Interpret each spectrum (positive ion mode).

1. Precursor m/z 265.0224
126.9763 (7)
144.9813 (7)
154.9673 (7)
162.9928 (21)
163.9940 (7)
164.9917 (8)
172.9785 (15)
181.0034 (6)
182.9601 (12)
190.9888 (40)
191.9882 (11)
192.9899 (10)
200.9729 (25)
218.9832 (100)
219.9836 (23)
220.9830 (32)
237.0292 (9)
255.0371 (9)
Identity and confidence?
Likely inorganic or metal-containing ion. Elutes at 13 s.

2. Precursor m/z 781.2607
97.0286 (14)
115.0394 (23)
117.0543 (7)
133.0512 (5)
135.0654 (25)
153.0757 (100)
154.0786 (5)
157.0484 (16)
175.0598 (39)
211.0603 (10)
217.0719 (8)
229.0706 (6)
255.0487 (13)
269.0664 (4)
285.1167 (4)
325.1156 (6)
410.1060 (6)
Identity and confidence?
Ion formula probably C29H49O24+. Elutes at 27 s.

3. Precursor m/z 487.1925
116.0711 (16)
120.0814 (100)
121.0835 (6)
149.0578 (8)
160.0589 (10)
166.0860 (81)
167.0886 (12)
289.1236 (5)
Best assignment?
By mass alone: 120.0814 C8H10N+, 116.0711 C5H10NO2+. Elutes at 32 s.

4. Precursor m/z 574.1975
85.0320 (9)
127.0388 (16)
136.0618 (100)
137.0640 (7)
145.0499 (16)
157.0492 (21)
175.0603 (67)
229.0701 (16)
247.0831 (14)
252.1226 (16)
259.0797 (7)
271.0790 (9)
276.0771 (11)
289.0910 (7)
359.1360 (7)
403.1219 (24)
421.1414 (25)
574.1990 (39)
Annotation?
By mass alone: 145.0499 C6H9O4+, 136.0618 C5H6N5+, 127.0388 C6H7O3+. Elutes at 38 s.

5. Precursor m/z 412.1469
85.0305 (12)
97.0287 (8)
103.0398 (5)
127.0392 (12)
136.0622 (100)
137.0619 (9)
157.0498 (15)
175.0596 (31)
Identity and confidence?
Fragments: 175.0596 C7H11O5+, 157.0498 C7H9O4+, 136.0622 C5H6N5+, 127.0392 C6H7O3+, 103.0398 C4H7O3+, 97.0287 C5H5O2+. Ion formula probably C16H22N5O8+. Elutes at 46 s.

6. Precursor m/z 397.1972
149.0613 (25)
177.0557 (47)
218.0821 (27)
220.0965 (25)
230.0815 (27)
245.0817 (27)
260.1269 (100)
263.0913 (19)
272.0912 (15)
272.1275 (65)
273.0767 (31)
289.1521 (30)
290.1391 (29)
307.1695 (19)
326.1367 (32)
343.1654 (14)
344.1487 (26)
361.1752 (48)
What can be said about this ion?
Precursor loses 3 H2O to 343.1654. Main product ions: 361.1752 C19H25N2O5+, 272.1275 C16H18NO3+. Ion formula probably C19H29N2O7+. Elutes at 49 s.

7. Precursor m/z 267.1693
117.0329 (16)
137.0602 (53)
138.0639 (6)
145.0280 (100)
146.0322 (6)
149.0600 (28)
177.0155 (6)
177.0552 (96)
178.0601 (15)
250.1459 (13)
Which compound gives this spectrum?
Assigned ions: 149.0600 C9H9O2+, 145.0280 C9H5O2+, 137.0602 C8H9O2+, 117.0329 C8H5O+. Ion formula probably C14H23N2O3+. Elutes at 62 s.
Candidates, with the chance of each: COc1cc(CCC(=O)NCCCCN)ccc1O as [M+H]+ 0.15; COc1cc(C=CC(=O)NCC(C)C)ccc1O as [M+NH4]+ 0.13; N-butyl-3-(4-hydroxy-3-methoxyphenyl)prop-2-enamide, CCCCNC(=O)C=Cc1ccc(O)c(OC)c1 as [M+NH4]+ 0.04; none of these 0.68

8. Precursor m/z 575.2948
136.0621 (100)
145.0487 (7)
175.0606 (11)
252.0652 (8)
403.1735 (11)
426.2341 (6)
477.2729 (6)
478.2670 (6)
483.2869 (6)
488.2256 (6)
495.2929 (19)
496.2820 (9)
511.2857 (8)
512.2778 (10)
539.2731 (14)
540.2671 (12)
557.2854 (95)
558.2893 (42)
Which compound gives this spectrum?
Precursor loses H2O to 557.2854, 2 H2O to 539.2731. By mass alone: 136.0621 C5H6N5+. Elutes at 86 s.

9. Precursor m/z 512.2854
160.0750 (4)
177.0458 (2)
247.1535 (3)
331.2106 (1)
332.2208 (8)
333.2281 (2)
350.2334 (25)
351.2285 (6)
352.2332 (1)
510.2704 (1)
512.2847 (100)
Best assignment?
Precursor loses C6H10O5 to 350.2334. Main product ions: 350.2334 C20H32NO4+, 333.2281 C17H33O6+, 247.1535 C12H23O5+, 160.0750 C10H10NO+. Ion C26H42NO9+, likely [M+H]+ of C26H41NO9; structure open. Elutes at 92 s.

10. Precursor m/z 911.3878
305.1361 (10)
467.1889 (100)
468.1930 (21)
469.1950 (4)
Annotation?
Main product ions: 467.1889 C21H32NaO10+, 305.1361 C15H22NaO5+. Ion formula probably C42H64NaO20+. Elutes at 102 s.

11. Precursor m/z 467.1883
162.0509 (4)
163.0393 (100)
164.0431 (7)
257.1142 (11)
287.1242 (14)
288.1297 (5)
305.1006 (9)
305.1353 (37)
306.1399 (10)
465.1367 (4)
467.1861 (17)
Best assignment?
Precursor loses C6H10O5 to 305.1353, C6H12O6 to 287.1242. Elutes at 155 s.

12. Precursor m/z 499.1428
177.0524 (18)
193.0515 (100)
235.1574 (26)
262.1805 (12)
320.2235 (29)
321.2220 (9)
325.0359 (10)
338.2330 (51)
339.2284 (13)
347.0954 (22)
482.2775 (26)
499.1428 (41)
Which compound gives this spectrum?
Composition C20H28NaO13+; not identified further. A better scan would help confirm this. Some main peaks are unassigned, so the spectrum may be mixed. Elutes at 178 s.

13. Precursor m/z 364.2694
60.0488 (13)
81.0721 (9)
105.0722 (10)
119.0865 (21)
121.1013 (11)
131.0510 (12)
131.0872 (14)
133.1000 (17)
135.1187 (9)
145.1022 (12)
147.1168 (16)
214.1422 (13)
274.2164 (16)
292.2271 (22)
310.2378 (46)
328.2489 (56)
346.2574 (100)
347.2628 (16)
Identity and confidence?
Precursor loses 2 H2O to 328.2489, 3 H2O to 310.2378. By mass alone: 147.1168 C11H15+, 121.1013 C9H13+. Elutes at 185 s.

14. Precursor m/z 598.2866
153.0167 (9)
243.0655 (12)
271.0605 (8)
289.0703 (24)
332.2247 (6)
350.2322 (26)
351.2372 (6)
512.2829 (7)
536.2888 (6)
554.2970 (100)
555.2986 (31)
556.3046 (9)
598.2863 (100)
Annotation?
Precursor loses CO2 to 554.2970. Assigned ions: 554.2970 C28H44NO10+, 350.2322 C20H32NO4+, 289.0703 C15H13O6+, 271.0605 C15H11O5+, 243.0655 C14H11O4+. Ion formula probably C29H44NO12+. Elutes at 199 s.

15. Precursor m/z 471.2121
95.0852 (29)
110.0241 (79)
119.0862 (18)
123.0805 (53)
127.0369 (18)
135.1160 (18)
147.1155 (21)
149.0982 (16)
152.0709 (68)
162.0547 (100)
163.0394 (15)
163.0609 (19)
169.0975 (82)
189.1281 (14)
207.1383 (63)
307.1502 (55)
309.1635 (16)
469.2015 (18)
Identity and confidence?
Tentative formulas, best first: C25H31N2O7+, score 0.52. If right, neutral C25H30N2O7, [M+H]+. Assuming C25H31N2O7+: fragments: 169.0975 C8H13N2O2+, 162.0547 C9H8NO2+, 110.0241 C5H4NO2+. Elutes at 210 s.

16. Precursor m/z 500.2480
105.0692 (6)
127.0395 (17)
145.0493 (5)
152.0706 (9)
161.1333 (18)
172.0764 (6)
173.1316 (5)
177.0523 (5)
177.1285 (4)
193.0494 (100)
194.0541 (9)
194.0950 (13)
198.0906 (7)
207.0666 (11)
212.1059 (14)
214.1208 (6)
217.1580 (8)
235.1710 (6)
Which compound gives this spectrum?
Peaks explained: 217.1580 C15H21O+, 198.0906 C13H12NO+, 193.0494 C10H9O4+, 161.1333 C12H17+, 152.0706 C8H10NO2+, 127.0395 C6H7O3+. Ion formula probably C24H38NO10+. Elutes at 212 s.

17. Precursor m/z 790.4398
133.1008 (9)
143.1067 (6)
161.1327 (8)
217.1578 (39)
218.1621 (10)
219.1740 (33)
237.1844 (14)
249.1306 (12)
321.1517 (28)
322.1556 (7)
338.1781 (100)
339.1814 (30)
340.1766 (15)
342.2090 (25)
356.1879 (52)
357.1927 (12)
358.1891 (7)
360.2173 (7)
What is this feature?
By mass alone: 161.1327 C12H17+, 143.1067 C8H15O2+, 133.1008 C10H13+. Elutes at 218 s.

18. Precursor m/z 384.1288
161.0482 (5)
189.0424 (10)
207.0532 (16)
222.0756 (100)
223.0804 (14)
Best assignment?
Precursor loses C6H10O5 to 222.0756. Ion C17H22NO9+, likely [M+H]+ of C17H21NO9; structure open. Elutes at 226 s.

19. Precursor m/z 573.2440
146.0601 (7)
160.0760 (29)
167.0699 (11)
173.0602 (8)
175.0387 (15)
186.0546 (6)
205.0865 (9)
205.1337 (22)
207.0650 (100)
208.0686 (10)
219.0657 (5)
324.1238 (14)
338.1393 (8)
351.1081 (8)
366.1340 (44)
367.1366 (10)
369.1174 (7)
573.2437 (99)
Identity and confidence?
Assigned ions: 366.1340 C21H20NO5+, 207.0650 C11H11O4+, 160.0760 C10H10NO+. Ion C29H37N2O10+, likely [M+H]+ of C29H36N2O10; structure open. Elutes at 229 s.

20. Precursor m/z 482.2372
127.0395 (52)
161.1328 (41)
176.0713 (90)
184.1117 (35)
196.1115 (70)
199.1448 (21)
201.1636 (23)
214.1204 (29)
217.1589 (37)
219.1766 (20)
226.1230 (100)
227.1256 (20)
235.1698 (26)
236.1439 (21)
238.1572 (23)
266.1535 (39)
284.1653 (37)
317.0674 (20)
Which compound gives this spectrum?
Ion formula probably C24H36NO9+. This spectrum alone may not be enough to confirm it. Elutes at 232 s.

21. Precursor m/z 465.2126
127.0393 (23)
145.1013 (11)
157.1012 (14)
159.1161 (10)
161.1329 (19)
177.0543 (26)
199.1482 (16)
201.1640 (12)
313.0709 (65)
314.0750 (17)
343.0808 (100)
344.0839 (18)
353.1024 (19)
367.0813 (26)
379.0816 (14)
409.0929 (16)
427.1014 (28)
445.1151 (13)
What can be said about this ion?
By mass alone: 161.1329 C12H17+, 157.1012 C12H13+, 145.1013 C11H13+, 127.0393 C6H7O3+. Elutes at 234 s.

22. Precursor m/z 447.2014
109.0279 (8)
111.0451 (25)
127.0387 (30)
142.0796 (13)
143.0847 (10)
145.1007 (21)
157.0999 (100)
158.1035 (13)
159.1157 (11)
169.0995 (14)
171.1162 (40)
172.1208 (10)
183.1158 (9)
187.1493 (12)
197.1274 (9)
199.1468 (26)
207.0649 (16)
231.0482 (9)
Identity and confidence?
By mass alone: 145.1007 C11H13+, 127.0387 C6H7O3+. Elutes at 234 s.

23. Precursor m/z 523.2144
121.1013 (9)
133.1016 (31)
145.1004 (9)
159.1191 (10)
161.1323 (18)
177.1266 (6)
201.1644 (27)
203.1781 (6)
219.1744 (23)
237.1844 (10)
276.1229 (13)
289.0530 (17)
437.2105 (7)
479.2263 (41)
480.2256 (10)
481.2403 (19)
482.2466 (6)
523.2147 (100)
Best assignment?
Precursor loses CO2 to 479.2263. Assigned ions: 479.2263 C23H36NaO9+, 219.1744 C15H23O+, 201.1644 C15H21+, 133.1016 C10H13+. Ion formula probably C24H36NaO11+. Elutes at 236 s.

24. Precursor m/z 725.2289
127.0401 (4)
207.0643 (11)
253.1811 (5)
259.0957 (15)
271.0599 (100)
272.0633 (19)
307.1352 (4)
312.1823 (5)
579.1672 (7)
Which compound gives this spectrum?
Tentatively Ligustroflavone, CC1OC(OCC2OC(Oc3cc(O)c4c(=O)cc(-c5ccc(O)cc5)oc4c3)C(OC3OC(C)C(O)C(O)C3O)C(O)C2O)C(O)C(O)C1O or a related isomer (C33H40O18, [M+H]+). Elutes at 238 s.
Candidates for C33H40O18 [M+H]+, with the chance of each: Ligustroflavone, CC1OC(OCC2OC(Oc3cc(O)c4c(=O)cc(-c5ccc(O)cc5)oc4c3)C(OC3OC(C)C(O)C(O)C3O)C(O)C2O)C(O)C(O)C1O 0.34; CC1OC(OC2C(CO)OC(Oc3cc(O)c4c(=O)cc(-c5ccc(O)cc5)oc4c3)C(OC3OC(C)C(O)C(O)C3O)C2O)C(O)C(O)C1O 0.04; none of these 0.62

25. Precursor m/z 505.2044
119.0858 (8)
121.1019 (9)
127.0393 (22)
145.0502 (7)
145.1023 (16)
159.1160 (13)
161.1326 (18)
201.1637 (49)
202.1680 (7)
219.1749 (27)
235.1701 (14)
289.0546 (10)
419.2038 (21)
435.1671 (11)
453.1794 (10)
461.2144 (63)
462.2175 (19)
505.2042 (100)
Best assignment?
Precursor loses CO2 to 461.2144, C3H2O3 to 419.2038. Ion formula probably C24H34NaO10+. Elutes at 270 s.

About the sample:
Source given for the study: food metagenome
Mass spectrometer: maXis
Preparation in this study: Standard ethanol extraction; C18 reversed-phase UHPLC; Bruker maXis Impact QTOF, positive polarity data-dependent LC-MS/MS.
Extract: ethanol
Method: dilution 5x
Material: polluted orange outer skin, washed (unexposed to air)
Project: GFOP - Food - Plate16 fruit/veg
Keywords: Global FoodOmics, GFOP, food, fruit, vegetable, metabolome
